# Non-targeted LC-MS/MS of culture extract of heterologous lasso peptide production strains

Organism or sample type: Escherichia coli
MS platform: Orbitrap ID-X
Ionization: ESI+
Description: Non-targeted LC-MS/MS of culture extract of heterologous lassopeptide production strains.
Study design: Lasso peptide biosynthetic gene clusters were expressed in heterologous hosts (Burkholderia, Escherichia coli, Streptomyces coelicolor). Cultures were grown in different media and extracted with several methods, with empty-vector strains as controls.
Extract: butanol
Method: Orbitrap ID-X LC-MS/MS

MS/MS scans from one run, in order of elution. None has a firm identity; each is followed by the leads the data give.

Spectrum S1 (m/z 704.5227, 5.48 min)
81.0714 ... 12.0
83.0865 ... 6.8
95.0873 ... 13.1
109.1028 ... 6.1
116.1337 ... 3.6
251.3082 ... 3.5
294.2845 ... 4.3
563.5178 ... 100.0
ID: C38H75NO8P+; most likely C38H74NO8P as [M+H]+. No structure assigned. Class: Glycerophospholipids. Estimated probability 0.86.
Chance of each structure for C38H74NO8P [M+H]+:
- 0.11 CCCCCCCCCCCCCCCC(=O)OCC(COP(=O)(O)OCCN)OC(=O)CCCCCCCC1CC1CCCCCC
- 0.05 CCCCCCCCCCCCCCCC(=O)OC(COC(=O)CCCCCCCC1CC1CCCCCC)COP(=O)(O)OCCN
- 0.84 not listed

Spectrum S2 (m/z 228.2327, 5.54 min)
55.0541 ... 19.6 C4H7+ (loss of C10H23NO)
57.0697 ... 10.1 C4H9+ (loss of C10H21NO)
67.0539 ... 8.0 C5H7+ (loss of C9H23NO)
68.0492 ... 10.3 C4H6N+ (loss of C10H24O)
69.0527 ... 5.8
69.0695 ... 14.2 C5H9+ (loss of C9H21NO)
70.0649 ... 6.7 C4H8N+ (loss of C10H22O)
71.0490 ... 5.3 C4H7O+ (loss of C10H23N)
81.0696 ... 11.7 C6H9+ (loss of C8H21NO)
83.0852 ... 7.8 C6H11+ (loss of C8H19NO)
86.0597 ... 19.2 C4H8NO+ (loss of C10H22)
86.0961 ... 24.8 C5H12N+ (loss of C9H18O)
87.0631 ... 10.2
87.0995 ... 19.0
95.0853 ... 13.2 C7H11+ (loss of C7H19NO)
109.1007 ... 6.9 C8H13+ (loss of C6H17NO)
114.0551 ... 5.3
228.2324 ... 100.0 precursor
ID: C14H30NO+; most likely C14H29NO as [M+H]+. No structure assigned. Estimated probability 0.77.

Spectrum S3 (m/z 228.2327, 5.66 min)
55.0540 ... 10.3 C4H7+ (loss of C10H23NO)
57.0332 ... 39.9 C3H5O+ (loss of C11H25N)
57.0696 ... 5.7 C4H9+ (loss of C10H21NO)
58.0649 ... 4.7 C3H8N+ (loss of C11H22O)
67.0539 ... 8.3 C5H7+ (loss of C9H23NO)
68.0492 ... 9.4 C4H6N+ (loss of C10H24O)
69.0696 ... 15.1 C5H9+ (loss of C9H21NO)
81.0695 ... 8.2 C6H9+ (loss of C8H21NO)
85.0644 ... 5.2 C5H9O+ (loss of C9H21N)
86.0597 ... 15.4 C4H8NO+ (loss of C10H22)
86.0961 ... 19.4 C5H12N+ (loss of C9H18O)
87.0629 ... 5.4
87.0994 ... 11.3
95.0851 ... 6.8 C7H11+ (loss of C7H19NO)
109.1008 ... 6.5 C8H13+ (loss of C6H17NO)
114.0547 ... 5.3
115.0580 ... 4.5
228.2323 ... 100.0 precursor
ID: C14H30NO+; most likely C14H29NO as [M+H]+. No structure assigned. Estimated probability 0.83.

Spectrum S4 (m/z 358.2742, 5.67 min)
91.0541 ... 100.0 C7H7+
99.8713 ... 4.5
140.9814 ... 4.8
250.2170 ... 4.5 C16H28NO+ (loss of C7H8O)
266.2121 ... 24.0 C16H28NO2+ (loss of C7H8)
358.2755 ... 40.8 precursor
ID: [M+H]+ of C23H35NO2; best candidate, uncertain: CCCCC(C)C=C1CN2CCCC2C(C)(OCc2ccccc2)C1O. Estimated probability 0.53.
Chance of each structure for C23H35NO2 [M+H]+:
- 0.53 CCCCC(C)C=C1CN2CCCC2C(C)(OCc2ccccc2)C1O
- 0.47 not listed

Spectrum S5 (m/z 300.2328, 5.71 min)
58.0650 ... 55.9 C3H8N+
75.1054 ... 4.9
81.0694 ... 5.4 C6H9+
91.0541 ... 100.0 C7H7+
165.1267 ... 8.4 C11H17O+ (loss of C9H13N)
208.1704 ... 29.7
300.2336 ... 28.1 precursor
ID: Best ion formula, uncertain: C20H30NO+. Estimated probability 0.79.

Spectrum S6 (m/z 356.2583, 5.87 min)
89.0595 ... 5.4
91.0540 ... 100.0 C7H7+
111.9903 ... 5.4
133.8763 ... 7.2
266.2122 ... 30.5
353.0176 ... 6.0
ID: Best ion formula, uncertain: C23H34NO2+. Estimated probability 0.75.

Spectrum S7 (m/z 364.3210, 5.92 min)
91.0547 ... 100.0 C7H7+
150.8664 ... 5.1
254.2516 ... 5.4
256.2640 ... 7.4 C16H34NO+ (loss of C7H8O)
272.2610 ... 22.0
364.3250 ... 35.1
ID: [M]+ of C23H42NO2; a weak lead is benzoxonium chloride, CCCCCCCCCCCC[N+](CCO)(CCO)Cc1ccccc1 or something close to it. Estimated probability 0.61.
Chance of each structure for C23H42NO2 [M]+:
- 0.61 benzoxonium chloride, CCCCCCCCCCCC[N+](CCO)(CCO)Cc1ccccc1
- 0.06 C[N+](C)(CCCCCCCCCCCCC(O)CO)Cc1ccccc1 (in silico)
- 0.33 not listed

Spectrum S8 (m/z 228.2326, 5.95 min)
55.0541 ... 13.9 C4H7+ (loss of C10H23NO)
55.9343 ... 8.9
57.0697 ... 93.1 C4H9+ (loss of C10H21NO)
58.0651 ... 5.1 C3H8N+ (loss of C11H22O)
67.0539 ... 10.0 C5H7+ (loss of C9H23NO)
68.0492 ... 15.7 C4H6N+ (loss of C10H24O)
69.0527 ... 6.5
70.0650 ... 12.4 C4H8N+ (loss of C10H22O)
85.0644 ... 10.7 C5H9O+ (loss of C9H21N)
86.0598 ... 30.6 C4H8NO+ (loss of C10H22)
86.0962 ... 35.4 C5H12N+ (loss of C9H18O)
87.0632 ... 17.2
87.0995 ... 24.6
95.0854 ... 7.2 C7H11+ (loss of C7H19NO)
114.0549 ... 9.6
165.0705 ... 7.3
182.0966 ... 26.9
228.2328 ... 100.0 precursor
ID: C14H30NO+; most likely C14H29NO as [M+H]+. No structure assigned. Estimated probability 0.75.

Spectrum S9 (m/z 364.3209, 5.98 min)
91.0540 ... 100.0 C7H7+
98.0598 ... 4.3 C5H8NO+
254.2489 ... 6.9
256.2643 ... 6.3
272.2582 ... 12.2 C16H34NO2+ (loss of C7H8)
364.3231 ... 24.2 precursor
ID: [M]+ of C23H42NO2; a weak lead is benzoxonium chloride, CCCCCCCCCCCC[N+](CCO)(CCO)Cc1ccccc1 or something close to it. Estimated probability 0.61.
Chance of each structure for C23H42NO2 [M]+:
- 0.61 benzoxonium chloride, CCCCCCCCCCCC[N+](CCO)(CCO)Cc1ccccc1
- 0.06 C[N+](C)(CCCCCCCCCCCCC(O)CO)Cc1ccccc1 (in silico)
- 0.33 not listed

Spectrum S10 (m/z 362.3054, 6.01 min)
90.9626 ... 2.9
91.0547 ... 100.0 C7H7+
93.0939 ... 2.7
102.9077 ... 2.6
180.1761 ... 5.7
252.2315 ... 3.9
254.2511 ... 7.7
270.2130 ... 5.3
270.2455 ... 21.6
362.3092 ... 26.7 precursor
ID: Ion formula C23H40NO2+; adduct and structure open. This scan alone may not settle the call. Estimated probability 0.97.

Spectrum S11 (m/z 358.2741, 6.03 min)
91.0540 ... 100.0 C7H7+
237.2462 ... 2.3
242.1540 ... 2.5
266.2124 ... 24.8
339.3310 ... 2.7
358.2753 ... 34.4 precursor
ID: Best ion formula, uncertain: C23H36NO2+. Estimated probability 0.77.

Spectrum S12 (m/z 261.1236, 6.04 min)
68.0497 ... 18.8 C4H6N+ (loss of C10H11NO3)
70.0654 ... 25.9 C4H8N+ (loss of C10H9NO3)
86.0604 ... 32.1 C4H8NO+ (loss of C10H9NO2)
91.0546 ... 3.0
98.0605 ... 6.8 C5H8NO+ (loss of C9H9NO2)
107.0497 ... 9.9 C7H7O+ (loss of C7H10N2O2)
114.0556 ... 14.6 C5H8NO2+ (loss of C9H9NO)
119.0500 ... 2.3
120.0815 ... 100.0 C8H10N+ (loss of C6H7NO3)
136.0765 ... 19.5 C8H10NO+ (loss of C6H7NO2)
155.0824 ... 2.7
170.0699 ... 4.2
187.1240 ... 2.5
215.1184 ... 2.0
261.1261 ... 6.2 precursor
ID: [M+H]+ of C14H16N2O3; probably cyclo(tyrosyl-prolyl), O=C1NC(Cc2ccc(O)cc2)C(=O)N2CCCC12 or a near isomer. This scan alone may not settle the call. Estimated probability 0.75.
Chance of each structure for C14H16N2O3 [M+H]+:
- 0.75 cyclo(tyrosyl-prolyl), O=C1NC(Cc2ccc(O)cc2)C(=O)N2CCCC12
- 0.04 O=C1NC2CCCN(C2=O)C1Cc1ccc(O)cc1
- 0.21 not listed

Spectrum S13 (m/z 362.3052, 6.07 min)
91.0541 ... 100.0 C7H7+
119.8940 ... 2.5
138.1271 ... 2.3
172.1279 ... 2.7
174.8070 ... 2.7
200.7818 ... 2.5
214.1750 ... 2.4
218.9654 ... 2.5
256.7637 ... 2.9
270.2075 ... 19.7
270.2437 ... 6.4
285.0731 ... 2.5
ID: Ion formula C23H40NO2+; adduct and structure open. This scan alone may not settle the call. Estimated probability 0.97.

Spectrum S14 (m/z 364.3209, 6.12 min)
91.0541 ... 100.0 C7H7+
109.0071 ... 2.2
238.2546 ... 2.7
254.2477 ... 3.6
256.2292 ... 2.6
256.2633 ... 5.1 C16H34NO+ (loss of C7H8O)
272.2230 ... 14.8
272.2594 ... 8.8
307.8131 ... 2.7
364.3227 ... 18.7 precursor
ID: [M]+ of C23H42NO2; a weak lead is benzoxonium chloride, CCCCCCCCCCCC[N+](CCO)(CCO)Cc1ccccc1 or something close to it. Estimated probability 0.60.
Chance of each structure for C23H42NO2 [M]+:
- 0.60 benzoxonium chloride, CCCCCCCCCCCC[N+](CCO)(CCO)Cc1ccccc1
- 0.06 C[N+](C)(CCCCCCCCCCCCC(O)CO)Cc1ccccc1 (in silico)
- 0.34 not listed

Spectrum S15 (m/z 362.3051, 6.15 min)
91.0537 ... 100.0 C7H7+
138.1272 ... 20.4 C9H16N+
254.2472 ... 6.5 C16H32NO+ (loss of C7H8O)
270.2427 ... 27.8 C16H32NO2+ (loss of C7H8)
362.3050 ... 41.4 precursor
ID: [M]+ of C23H40NO2; probably C[N+](C)(CCCCCCCCCCCCCC(=O)O)Cc1ccccc1 or a near isomer. Estimated probability 0.79.
Chance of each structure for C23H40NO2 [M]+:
- 0.79 C[N+](C)(CCCCCCCCCCCCCC(=O)O)Cc1ccccc1
- 0.21 not listed

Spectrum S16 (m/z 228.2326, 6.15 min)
55.0542 ... 4.5 C4H7+ (loss of C10H23NO)
55.9342 ... 4.1
57.0696 ... 5.2 C4H9+ (loss of C10H21NO)
58.0648 ... 5.0 C3H8N+ (loss of C11H22O)
67.0540 ... 10.5 C5H7+ (loss of C9H23NO)
68.0492 ... 9.4 C4H6N+ (loss of C10H24O)
69.0526 ... 4.2
69.0695 ... 9.3 C5H9+ (loss of C9H21NO)
71.0852 ... 67.1 C5H11+ (loss of C9H19NO)
81.0695 ... 6.3 C6H9+ (loss of C8H21NO)
86.0597 ... 14.8 C4H8NO+ (loss of C10H22)
86.0961 ... 18.1 C5H12N+ (loss of C9H18O)
87.0630 ... 8.9
87.0994 ... 13.7
95.0852 ... 8.6 C7H11+ (loss of C7H19NO)
99.0800 ... 7.5 C6H11O+ (loss of C8H19N)
109.1009 ... 5.2 C8H13+ (loss of C6H17NO)
228.2323 ... 100.0 precursor
ID: C14H30NO+; most likely C14H29NO as [M+H]+. No structure assigned. Estimated probability 0.73.

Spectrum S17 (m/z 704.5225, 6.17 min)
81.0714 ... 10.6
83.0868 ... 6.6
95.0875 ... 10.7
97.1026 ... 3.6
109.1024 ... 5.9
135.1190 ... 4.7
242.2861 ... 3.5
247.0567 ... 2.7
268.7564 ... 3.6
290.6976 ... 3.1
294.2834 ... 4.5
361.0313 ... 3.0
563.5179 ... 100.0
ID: C38H75NO8P+; most likely C38H74NO8P as [M+H]+. No structure assigned. Estimated probability 0.86.
Chance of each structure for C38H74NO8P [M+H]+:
- 0.11 CCCCCCCCCCCCCCCC(=O)OCC(COP(=O)(O)OCCN)OC(=O)CCCCCCCC1CC1CCCCCC
- 0.05 CCCCCCCCCCCCCCCC(=O)OC(COC(=O)CCCCCCCC1CC1CCCCCC)COP(=O)(O)OCCN
- 0.84 not listed

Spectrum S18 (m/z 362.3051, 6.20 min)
91.0541 ... 100.0 C7H7+
95.0856 ... 2.2
138.1279 ... 15.0 C9H16N+
167.9753 ... 2.0
252.2338 ... 2.7
254.2491 ... 11.2
270.2439 ... 27.9
362.3070 ... 41.3 precursor
ID: [M]+ of C23H40NO2; probably C[N+](C)(CCCCCCCCCCCCCC(=O)O)Cc1ccccc1 or a near isomer. Estimated probability 0.80.
Chance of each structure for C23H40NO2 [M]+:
- 0.80 C[N+](C)(CCCCCCCCCCCCCC(=O)O)Cc1ccccc1
- 0.20 not listed

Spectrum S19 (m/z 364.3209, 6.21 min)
81.0696 ... 2.7
91.0540 ... 100.0 C7H7+
136.1115 ... 2.1
238.2525 ... 6.0 C16H32N+ (loss of C7H10O2)
254.2479 ... 9.4 C16H32NO+ (loss of C7H10O)
256.2634 ... 10.1 C16H34NO+ (loss of C7H8O)
272.2592 ... 16.7
364.3221 ... 43.0 precursor
ID: [M]+ of C23H42NO2; a weak lead is benzoxonium chloride, CCCCCCCCCCCC[N+](CCO)(CCO)Cc1ccccc1 or something close to it. Estimated probability 0.61.
Chance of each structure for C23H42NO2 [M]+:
- 0.61 benzoxonium chloride, CCCCCCCCCCCC[N+](CCO)(CCO)Cc1ccccc1
- 0.06 C[N+](C)(CCCCCCCCCCCCC(O)CO)Cc1ccccc1 (in silico)
- 0.33 not listed

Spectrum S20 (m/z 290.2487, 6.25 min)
58.0650 ... 29.5 C3H8N+
69.0697 ... 3.2
91.0540 ... 100.0 C7H7+ (loss of C12H25NO)
198.1856 ... 27.1 C12H24NO+ (loss of C7H8)
205.0498 ... 6.8
233.1018 ... 3.1
290.2490 ... 19.7 precursor
ID: C19H32NO+; most likely C19H32NO as [M]+. No structure assigned. Class: Benzene and substituted derivatives. Estimated probability 0.86.
Chance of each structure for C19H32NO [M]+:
- 0.23 CC(=O)CCCCCCCC[N+](C)(C)Cc1ccccc1 (in silico)
- 0.77 not listed

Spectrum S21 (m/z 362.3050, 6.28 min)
81.0697 ... 2.1
91.0538 ... 100.0 C7H7+
95.0852 ... 2.5
252.2324 ... 2.5
254.2475 ... 8.5 C16H32NO+ (loss of C7H8O)
270.2428 ... 29.1 C16H32NO2+ (loss of C7H8)
362.3050 ... 39.3 precursor
ID: [M]+ of C23H40NO2; probably C[N+](C)(CCCCCCCCCCCCCC(=O)O)Cc1ccccc1 or a near isomer. Estimated probability 0.80.
Chance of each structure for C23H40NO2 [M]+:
- 0.80 C[N+](C)(CCCCCCCCCCCCCC(=O)O)Cc1ccccc1
- 0.20 not listed

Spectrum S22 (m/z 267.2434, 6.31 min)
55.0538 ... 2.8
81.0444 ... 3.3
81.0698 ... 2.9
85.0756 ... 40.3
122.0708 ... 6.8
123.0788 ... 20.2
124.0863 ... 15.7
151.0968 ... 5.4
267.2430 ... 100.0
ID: Low-mass fragments fit 85.0756 C4H9N2+, 81.0698 C6H9+, 81.0444 C4H5N2+, 55.0538 C4H7+. No formula scored well. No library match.

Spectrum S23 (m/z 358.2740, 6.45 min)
62.9174 ... 2.9
76.8773 ... 2.8
84.0807 ... 5.4 C5H10N+
91.0541 ... 100.0 C7H7+
151.1125 ... 3.5
201.2223 ... 3.0
205.1586 ... 4.9 C14H21O+ (loss of C9H15NO)
223.1689 ... 5.3 C14H23O2+ (loss of C9H13N)
266.2126 ... 31.5
282.1189 ... 3.3
358.2749 ... 40.2 precursor
ID: Best ion formula, uncertain: C23H36NO2+. Estimated probability 0.77.

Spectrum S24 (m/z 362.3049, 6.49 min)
67.0544 ... 2.7
91.0547 ... 100.0 C7H7+
92.0579 ... 3.0
171.9180 ... 3.1
186.1860 ... 2.9
238.2535 ... 6.5 C16H32N+ (loss of C7H8O2)
254.2500 ... 6.7
256.2657 ... 8.6
272.2607 ... 14.3
ID: [M]+ of C23H40NO2; probably C[N+](C)(CCCCCCCCCCCCCC(=O)O)Cc1ccccc1 or a near isomer. This scan alone may not settle the call. Estimated probability 0.74.
Chance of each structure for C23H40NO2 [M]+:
- 0.74 C[N+](C)(CCCCCCCCCCCCCC(=O)O)Cc1ccccc1
- 0.26 not listed

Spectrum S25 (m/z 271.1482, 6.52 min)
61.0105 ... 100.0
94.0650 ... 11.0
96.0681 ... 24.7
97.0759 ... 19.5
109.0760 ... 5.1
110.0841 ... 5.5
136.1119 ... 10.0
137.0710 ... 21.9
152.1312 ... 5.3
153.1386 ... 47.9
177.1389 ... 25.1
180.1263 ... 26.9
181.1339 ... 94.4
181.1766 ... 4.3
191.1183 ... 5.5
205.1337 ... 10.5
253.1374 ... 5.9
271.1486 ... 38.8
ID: Candidate ion formulas, none certain: C13H23N2O2S+ (89% of fragment height). The first would be C13H22N2O2S as [M+H]+. Under C13H23N2O2S+: fragments: 253.1374 C13H21N2OS+, 205.1337 C12H17N2O+, 191.1183 C11H15N2O+, 181.1339 C10H17N2O+, 177.1389 C11H17N2+, 153.1386 C9H17N2+, 137.0710 C7H9N2O+, 136.1119 C9H14N+, 109.0760 C6H9N2+, 97.0759 C5H9N2+, 94.0650 C6H8N+, 61.0105 C2H5S+. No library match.
